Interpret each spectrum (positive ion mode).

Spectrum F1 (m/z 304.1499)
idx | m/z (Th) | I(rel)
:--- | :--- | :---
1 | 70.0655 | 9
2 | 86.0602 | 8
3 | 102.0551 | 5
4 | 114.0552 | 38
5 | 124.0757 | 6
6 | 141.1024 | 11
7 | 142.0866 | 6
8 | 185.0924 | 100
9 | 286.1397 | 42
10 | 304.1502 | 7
Likely Nicotianamine, NC(CCNC(CCN1CCC1C(=O)O)C(=O)O)C(=O)O (C12H21N3O6, [M+H]+). Likely class: Carboxylic acids and derivatives. (p = 0.75). Retention time: 76 s.
Annotated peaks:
  304.1502: C12H22N3O6+ precursor
  286.1397: C12H20N3O5+
  185.0924: C8H13N2O3+
  142.0866: C7H12NO2+
  141.1024: C7H13N2O+
  124.0757: C7H10NO+
  114.0552: C5H8NO2+ from *CN1CCC1C(=O)O
  102.0551: C4H8NO2+
  86.0602: C4H8NO+
  70.0655: C4H8N+
Candidates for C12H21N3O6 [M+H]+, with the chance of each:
  Nicotianamine, NC(CCNC(CCN1CCC1C(=O)O)C(=O)O)C(=O)O, p=0.75
  not listed, p=0.25

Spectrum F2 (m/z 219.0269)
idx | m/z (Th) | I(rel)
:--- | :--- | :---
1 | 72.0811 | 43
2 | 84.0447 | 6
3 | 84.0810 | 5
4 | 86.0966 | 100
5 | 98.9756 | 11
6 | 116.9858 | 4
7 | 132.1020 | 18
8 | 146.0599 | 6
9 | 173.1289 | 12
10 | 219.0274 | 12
Small ions: 84.0447 C4H6NO+. Formula: undetermined. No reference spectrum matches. Retention time: 80 s.

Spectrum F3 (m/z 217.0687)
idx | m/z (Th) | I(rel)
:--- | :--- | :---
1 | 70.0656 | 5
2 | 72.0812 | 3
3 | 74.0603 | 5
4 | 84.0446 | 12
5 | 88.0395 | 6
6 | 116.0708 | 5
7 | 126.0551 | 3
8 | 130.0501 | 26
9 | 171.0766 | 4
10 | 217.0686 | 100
Small ions: 171.0766 C7H11N2O3+, 126.0551 C6H8NO2+, 88.0395 C3H6NO2+, 84.0446 C4H6NO+, 74.0603 C3H8NO+, 70.0656 C4H8N+. Formula: undetermined. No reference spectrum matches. Retention time: 85 s.

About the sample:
Species: Solanum lycopersicum
MS platform: Q Exactive
Extract: methanol-water (1:1)
Material: Endocarp
Method: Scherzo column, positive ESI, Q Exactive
Study: Tomato Endophyte Positive Mode
Repository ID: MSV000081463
